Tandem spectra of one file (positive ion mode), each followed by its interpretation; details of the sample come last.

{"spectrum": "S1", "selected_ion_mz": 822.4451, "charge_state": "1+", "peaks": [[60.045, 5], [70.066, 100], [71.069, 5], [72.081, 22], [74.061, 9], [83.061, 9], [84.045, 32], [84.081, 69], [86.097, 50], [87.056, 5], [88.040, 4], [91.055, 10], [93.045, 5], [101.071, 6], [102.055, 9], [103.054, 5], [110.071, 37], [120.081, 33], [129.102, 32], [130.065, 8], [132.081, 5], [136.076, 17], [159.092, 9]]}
Small ions: 159.092 C10H11N2+, 130.065 C9H8N+, 120.081 C8H10N+, 110.071 C5H8N3+, 103.054 C8H7+, 102.055 C4H8NO2+, 101.071 C4H9N2O+, 91.055 C7H7+, 86.097 C5H12N+, 84.081 C5H10N+, 84.045 C4H6NO+, 83.061 C4H7N2+, 74.061 C3H8NO+, 72.081 C4H10N+, 70.066 C4H8N+, 60.045 C2H6NO+. Often a marker: 120.081 (phenylalanine immonium), 110.071 (histidine immonium), 86.097 (leucine or isoleucine immonium); isomers are possible. No confident formula. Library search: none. It comes off at 2.4 min.

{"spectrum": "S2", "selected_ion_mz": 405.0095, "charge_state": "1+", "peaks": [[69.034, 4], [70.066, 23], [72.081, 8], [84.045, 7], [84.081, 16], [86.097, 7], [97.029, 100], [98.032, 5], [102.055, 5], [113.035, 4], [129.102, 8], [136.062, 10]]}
Likely Uridine 5'-diphosphate, O=c1ccn(C2OC(COP(=O)(O)OP(=O)(O)O)C(O)C2O)c(=O)[nH]1 (C9H14N2O12P2, [M+H]+). Class: Pyrimidine nucleotides. It comes off at 1.9 min.
Peaks:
69.034 C4H5O+
70.066 C4H8N+
72.081 C4H10N+
84.045 C4H6NO+
84.081 C5H10N+
86.097 C5H12N+
97.029 C5H5O2+
102.055 C4H8NO2+
113.035 C4H5N2O2+ (piece *n1ccc(=O)[nH]c1=O)
129.102 C6H13N2O+
136.062 C4H10NO4+
Structure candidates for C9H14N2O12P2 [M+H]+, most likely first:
Uridine 5'-diphosphate, O=c1ccn(C2OC(COP(=O)(O)OP(=O)(O)O)C(O)C2O)c(=O)[nH]1 0.74
none of these 0.26

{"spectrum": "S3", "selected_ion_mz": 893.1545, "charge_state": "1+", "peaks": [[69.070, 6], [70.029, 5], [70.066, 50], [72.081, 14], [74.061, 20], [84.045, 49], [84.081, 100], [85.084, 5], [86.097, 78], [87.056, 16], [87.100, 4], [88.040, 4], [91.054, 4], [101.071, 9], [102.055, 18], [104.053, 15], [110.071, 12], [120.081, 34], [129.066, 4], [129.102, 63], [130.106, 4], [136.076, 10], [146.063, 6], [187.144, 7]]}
Small ions: 120.081 C8H10N+, 110.071 C5H8N3+, 102.055 C4H8NO2+, 101.071 C4H9N2O+, 87.056 C3H7N2O+, 86.097 C5H12N+, 84.081 C5H10N+, 84.045 C4H6NO+, 74.061 C3H8NO+, 72.081 C4H10N+, 70.066 C4H8N+, 70.029 C3H4NO+, 69.070 C5H9+. Often a marker: 120.081 (phenylalanine immonium), 86.097 (leucine or isoleucine immonium), 84.081 (lysine or pipecolate immonium); isomers are possible. No confident formula. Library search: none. It comes off at 2.4 min.

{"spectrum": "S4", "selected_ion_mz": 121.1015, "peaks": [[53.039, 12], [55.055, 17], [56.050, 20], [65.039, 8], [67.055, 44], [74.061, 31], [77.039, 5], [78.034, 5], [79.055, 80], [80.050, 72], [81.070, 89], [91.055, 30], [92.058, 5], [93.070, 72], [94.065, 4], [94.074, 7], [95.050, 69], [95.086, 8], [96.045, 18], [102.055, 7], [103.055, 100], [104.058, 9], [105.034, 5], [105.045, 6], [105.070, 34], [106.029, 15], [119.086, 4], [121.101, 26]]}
The ion is C9H13+. It comes off at 0.2 min.
Peaks:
53.039 C4H5+ (loss of C5H8)
55.055 C4H7+ (loss of C5H6)
65.039 C5H5+ (loss of C4H8)
67.055 C5H7+ (loss of C4H6)
77.039 C6H5+ (loss of C3H8)
79.055 C6H7+ (loss of C3H6)
81.070 C6H9+ (loss of C3H4)
91.055 C7H7+ (loss of C2H6)
93.070 C7H9+ (loss of C2H4)
95.086 C7H11+ (loss of C2H2)
105.070 C8H9+ (loss of CH4)
121.101 C9H13+ precursor

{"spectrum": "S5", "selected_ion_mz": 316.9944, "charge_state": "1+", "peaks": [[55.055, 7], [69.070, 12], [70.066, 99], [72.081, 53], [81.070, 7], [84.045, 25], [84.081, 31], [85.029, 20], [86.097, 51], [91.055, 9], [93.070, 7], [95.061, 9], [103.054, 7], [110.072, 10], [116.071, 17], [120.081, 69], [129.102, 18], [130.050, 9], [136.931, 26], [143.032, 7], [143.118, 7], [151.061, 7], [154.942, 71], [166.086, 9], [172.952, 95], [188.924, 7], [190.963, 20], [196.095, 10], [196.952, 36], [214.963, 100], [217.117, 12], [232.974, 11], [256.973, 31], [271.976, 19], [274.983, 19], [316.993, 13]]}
Tentative composition C8H11Cl2N2O7+. It comes off at 0.6 min.
Peaks:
55.055 C4H7+
69.070 C5H9+
70.066 C4H8N+
72.081 C4H10N+
81.070 C6H9+
84.045 C4H6NO+
84.081 C5H10N+
85.029 C4H5O2+
91.055 C7H7+
93.070 C7H9+
95.061 C5H7N2+
103.054 C8H7+
116.071 C5H10NO2+
130.050 C5H8NO3+
151.061 C5H11O5+
154.942 C2HCl2N2O2+
172.952 C2H3Cl2N2O3+
190.963 C2H5Cl2N2O4+
196.952 C4H3Cl2N2O3+
214.963 C4H5Cl2N2O4+
232.974 C4H7Cl2N2O5+ (loss of C4H4O2)
256.973 C6H7Cl2N2O5+ (loss of C2H4O2)
274.983 C6H9Cl2N2O6+ (loss of C2H2O)
316.993 C8H11Cl2N2O7+ precursor

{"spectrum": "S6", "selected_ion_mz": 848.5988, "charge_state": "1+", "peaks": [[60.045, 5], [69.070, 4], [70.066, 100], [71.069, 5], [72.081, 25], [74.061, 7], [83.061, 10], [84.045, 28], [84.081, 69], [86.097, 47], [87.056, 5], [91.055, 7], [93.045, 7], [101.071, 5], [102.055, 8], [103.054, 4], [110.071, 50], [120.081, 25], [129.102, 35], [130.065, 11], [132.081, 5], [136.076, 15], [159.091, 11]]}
Small ions: 159.091 C10H11N2+, 132.081 C9H10N+, 130.065 C9H8N+, 120.081 C8H10N+, 110.071 C5H8N3+, 102.055 C4H8NO2+, 101.071 C4H9N2O+, 93.045 C5H5N2+, 91.055 C7H7+, 87.056 C3H7N2O+, 86.097 C5H12N+, 84.081 C5H10N+, 84.045 C4H6NO+, 83.061 C4H7N2+, 74.061 C3H8NO+, 72.081 C4H10N+, 70.066 C4H8N+, 60.045 C2H6NO+. Often a marker: 120.081 (phenylalanine immonium), 110.071 (histidine immonium), 86.097 (leucine or isoleucine immonium); isomers are possible. No confident formula. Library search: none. It comes off at 2.5 min.

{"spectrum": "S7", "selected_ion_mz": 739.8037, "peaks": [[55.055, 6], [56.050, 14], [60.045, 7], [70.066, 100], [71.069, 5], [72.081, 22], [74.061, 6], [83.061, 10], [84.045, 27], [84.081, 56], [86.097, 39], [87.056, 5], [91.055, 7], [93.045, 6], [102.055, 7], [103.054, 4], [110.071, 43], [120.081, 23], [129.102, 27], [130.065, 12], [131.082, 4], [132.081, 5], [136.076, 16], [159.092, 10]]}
Small ions: 159.092 C10H11N2+, 132.081 C9H10N+, 130.065 C9H8N+, 120.081 C8H10N+, 110.071 C5H8N3+, 102.055 C4H8NO2+, 93.045 C5H5N2+, 91.055 C7H7+, 86.097 C5H12N+, 84.081 C5H10N+, 84.045 C4H6NO+, 83.061 C4H7N2+, 74.061 C3H8NO+, 72.081 C4H10N+, 70.066 C4H8N+, 60.045 C2H6NO+, 56.050 C3H6N+, 55.055 C4H7+. Often a marker: 120.081 (phenylalanine immonium), 110.071 (histidine immonium), 86.097 (leucine or isoleucine immonium); isomers are possible. No confident formula. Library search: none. It comes off at 2.5 min.

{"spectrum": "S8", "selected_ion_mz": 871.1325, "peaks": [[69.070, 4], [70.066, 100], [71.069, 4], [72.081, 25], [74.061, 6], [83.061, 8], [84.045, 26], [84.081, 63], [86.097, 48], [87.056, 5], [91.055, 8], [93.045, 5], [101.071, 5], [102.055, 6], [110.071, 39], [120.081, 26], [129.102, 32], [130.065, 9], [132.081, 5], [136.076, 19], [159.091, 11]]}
Small ions: 159.091 C10H11N2+, 130.065 C9H8N+, 120.081 C8H10N+, 110.071 C5H8N3+, 102.055 C4H8NO2+, 101.071 C4H9N2O+, 93.045 C5H5N2+, 91.055 C7H7+, 87.056 C3H7N2O+, 86.097 C5H12N+, 84.081 C5H10N+, 84.045 C4H6NO+, 83.061 C4H7N2+, 74.061 C3H8NO+, 72.081 C4H10N+, 70.066 C4H8N+. Often a marker: 120.081 (phenylalanine immonium), 110.071 (histidine immonium), 86.097 (leucine or isoleucine immonium); isomers are possible. No confident formula. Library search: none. It comes off at 2.5 min.

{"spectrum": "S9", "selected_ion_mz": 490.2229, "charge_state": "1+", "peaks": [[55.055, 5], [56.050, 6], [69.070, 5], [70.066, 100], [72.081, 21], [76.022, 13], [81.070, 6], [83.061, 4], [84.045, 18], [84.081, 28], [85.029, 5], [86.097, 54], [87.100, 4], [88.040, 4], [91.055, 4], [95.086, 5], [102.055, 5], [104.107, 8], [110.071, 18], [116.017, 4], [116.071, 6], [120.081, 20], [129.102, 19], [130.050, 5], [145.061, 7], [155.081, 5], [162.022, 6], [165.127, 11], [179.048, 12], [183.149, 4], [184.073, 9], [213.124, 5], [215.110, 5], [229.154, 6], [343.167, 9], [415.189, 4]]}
Small ions: 145.061 C5H9N2O3+, 120.081 C8H10N+, 116.071 C5H10NO2+, 110.071 C5H8N3+, 104.107 C5H14NO+, 102.055 C4H8NO2+, 86.097 C5H12N+, 84.081 C5H10N+, 84.045 C4H6NO+, 81.070 C6H9+, 72.081 C4H10N+, 70.066 C4H8N+, 69.070 C5H9+, 56.050 C3H6N+. Often a marker: 120.081 (phenylalanine immonium), 110.071 (histidine immonium), 84.081 (lysine or pipecolate immonium); isomers are possible. No confident formula. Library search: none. It comes off at 2.4 min.

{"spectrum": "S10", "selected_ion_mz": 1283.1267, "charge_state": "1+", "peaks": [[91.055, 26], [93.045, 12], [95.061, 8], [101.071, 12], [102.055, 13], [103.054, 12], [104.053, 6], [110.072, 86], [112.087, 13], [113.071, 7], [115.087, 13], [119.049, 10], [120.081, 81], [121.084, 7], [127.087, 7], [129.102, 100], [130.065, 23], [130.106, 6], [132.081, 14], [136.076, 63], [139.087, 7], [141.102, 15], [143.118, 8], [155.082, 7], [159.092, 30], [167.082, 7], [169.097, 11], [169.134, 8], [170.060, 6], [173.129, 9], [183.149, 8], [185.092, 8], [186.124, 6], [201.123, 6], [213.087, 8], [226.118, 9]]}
Small ions: 159.092 C10H11N2+, 132.081 C9H10N+, 130.065 C9H8N+, 120.081 C8H10N+, 115.087 C5H11N2O+, 113.071 C5H9N2O+, 112.087 C5H10N3+, 110.072 C5H8N3+, 103.054 C8H7+, 102.055 C4H8NO2+, 101.071 C4H9N2O+, 95.061 C5H7N2+, 93.045 C5H5N2+, 91.055 C7H7+. Often a marker: 159.092 (tryptophan immonium), 130.065 (indole methylene), 120.081 (phenylalanine immonium); isomers are possible. No confident formula. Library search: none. It comes off at 2.5 min.

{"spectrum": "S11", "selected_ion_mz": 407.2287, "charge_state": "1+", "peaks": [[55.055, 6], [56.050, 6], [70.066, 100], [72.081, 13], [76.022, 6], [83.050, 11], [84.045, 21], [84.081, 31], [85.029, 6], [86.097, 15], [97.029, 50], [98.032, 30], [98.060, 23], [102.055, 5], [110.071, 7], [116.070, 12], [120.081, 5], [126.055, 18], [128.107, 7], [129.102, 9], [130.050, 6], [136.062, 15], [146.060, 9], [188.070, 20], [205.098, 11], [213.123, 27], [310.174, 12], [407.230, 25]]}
Small ions: 130.050 C5H8NO3+, 120.081 C8H10N+, 116.070 C5H10NO2+, 110.071 C5H8N3+, 102.055 C4H8NO2+, 98.060 C5H8NO+, 97.029 C5H5O2+, 86.097 C5H12N+, 85.029 C4H5O2+, 84.081 C5H10N+, 84.045 C4H6NO+, 83.050 C5H7O+, 72.081 C4H10N+, 70.066 C4H8N+, 56.050 C3H6N+, 55.055 C4H7+. Often a marker: 86.097 (leucine or isoleucine immonium), 84.081 (lysine or pipecolate immonium), 84.045 (glutamate or glutamine fragment); isomers are possible. Ranked ion formulas (unconfirmed): C20H31N4O5+ 0.10. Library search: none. It comes off at 0.8 min.

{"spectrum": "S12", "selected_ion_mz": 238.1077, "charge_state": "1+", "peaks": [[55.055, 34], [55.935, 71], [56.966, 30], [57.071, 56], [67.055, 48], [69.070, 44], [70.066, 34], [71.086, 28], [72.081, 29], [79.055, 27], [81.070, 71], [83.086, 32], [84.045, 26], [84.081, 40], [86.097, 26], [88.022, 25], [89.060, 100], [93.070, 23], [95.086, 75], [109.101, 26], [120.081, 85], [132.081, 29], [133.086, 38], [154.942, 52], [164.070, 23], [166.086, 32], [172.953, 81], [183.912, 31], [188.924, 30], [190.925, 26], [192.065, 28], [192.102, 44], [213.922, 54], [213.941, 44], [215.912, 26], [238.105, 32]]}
Tentative composition C12H16NO4+. It comes off at 1.1 min.
Peaks:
55.055 C4H7+
57.071 C4H9+
67.055 C5H7+
69.070 C5H9+
71.086 C5H11+
79.055 C6H7+
81.070 C6H9+
83.086 C6H11+
89.060 C4H9O2+
93.070 C7H9+
95.086 C7H11+
109.101 C8H13+
133.086 C6H13O3+
164.070 C9H10NO2+ (loss of C3H6O2)
166.086 C9H12NO2+ (loss of C3H4O2)
192.065 C10H10NO3+ (loss of C2H6O)
192.102 C11H14NO2+ (loss of CH2O2)

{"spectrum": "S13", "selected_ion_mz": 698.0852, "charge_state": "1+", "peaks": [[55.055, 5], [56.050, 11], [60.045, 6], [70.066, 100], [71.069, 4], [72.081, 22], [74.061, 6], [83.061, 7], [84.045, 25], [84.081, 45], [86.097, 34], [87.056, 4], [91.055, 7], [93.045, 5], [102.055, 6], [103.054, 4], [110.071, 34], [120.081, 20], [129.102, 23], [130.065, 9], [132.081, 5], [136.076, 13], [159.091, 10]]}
Small ions: 159.091 C10H11N2+, 130.065 C9H8N+, 120.081 C8H10N+, 110.071 C5H8N3+, 102.055 C4H8NO2+, 91.055 C7H7+, 86.097 C5H12N+, 84.081 C5H10N+, 84.045 C4H6NO+, 83.061 C4H7N2+, 74.061 C3H8NO+, 72.081 C4H10N+, 70.066 C4H8N+, 60.045 C2H6NO+, 56.050 C3H6N+, 55.055 C4H7+. Often a marker: 120.081 (phenylalanine immonium), 110.071 (histidine immonium), 86.097 (leucine or isoleucine immonium); isomers are possible. No confident formula. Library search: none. It comes off at 2.5 min.

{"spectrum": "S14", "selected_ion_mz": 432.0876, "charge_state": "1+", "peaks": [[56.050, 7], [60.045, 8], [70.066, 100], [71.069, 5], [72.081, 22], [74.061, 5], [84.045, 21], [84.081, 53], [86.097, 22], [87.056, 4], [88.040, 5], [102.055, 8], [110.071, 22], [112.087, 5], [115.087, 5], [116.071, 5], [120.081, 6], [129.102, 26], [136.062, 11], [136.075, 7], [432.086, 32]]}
Small ions: 120.081 C8H10N+, 116.071 C5H10NO2+, 115.087 C5H11N2O+, 110.071 C5H8N3+, 102.055 C4H8NO2+, 88.040 C3H6NO2+, 86.097 C5H12N+, 84.081 C5H10N+, 84.045 C4H6NO+, 74.061 C3H8NO+, 72.081 C4H10N+, 70.066 C4H8N+, 60.045 C2H6NO+, 56.050 C3H6N+. Often a marker: 110.071 (histidine immonium), 86.097 (leucine or isoleucine immonium), 84.081 (lysine or pipecolate immonium); isomers are possible. Ranked ion formulas (unconfirmed): C15H18N3O12+ 0.41. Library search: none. It comes off at 2.0 min.

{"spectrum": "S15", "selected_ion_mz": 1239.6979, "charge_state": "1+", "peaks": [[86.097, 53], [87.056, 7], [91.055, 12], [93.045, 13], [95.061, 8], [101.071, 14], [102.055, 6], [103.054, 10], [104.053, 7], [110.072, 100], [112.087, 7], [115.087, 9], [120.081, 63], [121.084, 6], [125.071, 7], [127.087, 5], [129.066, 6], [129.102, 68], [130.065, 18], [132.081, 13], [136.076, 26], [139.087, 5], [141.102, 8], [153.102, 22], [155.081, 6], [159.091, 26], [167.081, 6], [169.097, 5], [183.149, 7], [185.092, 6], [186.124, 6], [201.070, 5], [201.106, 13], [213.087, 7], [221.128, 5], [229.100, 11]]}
Small ions: 159.091 C10H11N2+, 132.081 C9H10N+, 130.065 C9H8N+, 129.066 C5H9N2O2+, 120.081 C8H10N+, 115.087 C5H11N2O+, 112.087 C5H10N3+, 110.072 C5H8N3+, 103.054 C8H7+, 102.055 C4H8NO2+, 101.071 C4H9N2O+, 95.061 C5H7N2+, 93.045 C5H5N2+, 91.055 C7H7+, 87.056 C3H7N2O+, 86.097 C5H12N+. Often a marker: 159.091 (tryptophan immonium), 130.065 (indole methylene), 120.081 (phenylalanine immonium); isomers are possible. No confident formula. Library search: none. It comes off at 2.5 min.

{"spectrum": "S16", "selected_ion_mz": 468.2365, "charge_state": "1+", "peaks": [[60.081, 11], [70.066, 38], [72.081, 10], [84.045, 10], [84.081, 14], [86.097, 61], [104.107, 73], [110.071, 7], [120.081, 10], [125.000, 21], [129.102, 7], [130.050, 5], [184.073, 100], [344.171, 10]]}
A weak lead: LPC 12:2;O2, C20H38NO9P, [M+H]+. A better scan would help confirm this. It comes off at 2.4 min.
Peaks:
60.081 C3H10N+
70.066 C4H8N+
72.081 C4H10N+
84.045 C4H6NO+
84.081 C5H10N+
86.097 C5H12N+
104.107 C5H14NO+
120.081 C8H10N+
125.000 C2H6O4P+
130.050 C5H8NO3+
184.073 C5H15NO4P+

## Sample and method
Sample origin: Mus musculus
MS platform: Q Exactive Plus
Study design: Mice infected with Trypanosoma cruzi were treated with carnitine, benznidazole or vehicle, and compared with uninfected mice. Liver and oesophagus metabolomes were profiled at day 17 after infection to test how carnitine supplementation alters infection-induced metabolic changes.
Material: liver
Treatment: infected, carnitine
Time: 17 days after infection
Method: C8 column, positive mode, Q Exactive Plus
Strain: C3H/HeJ
Health: acute Chagas disease
Data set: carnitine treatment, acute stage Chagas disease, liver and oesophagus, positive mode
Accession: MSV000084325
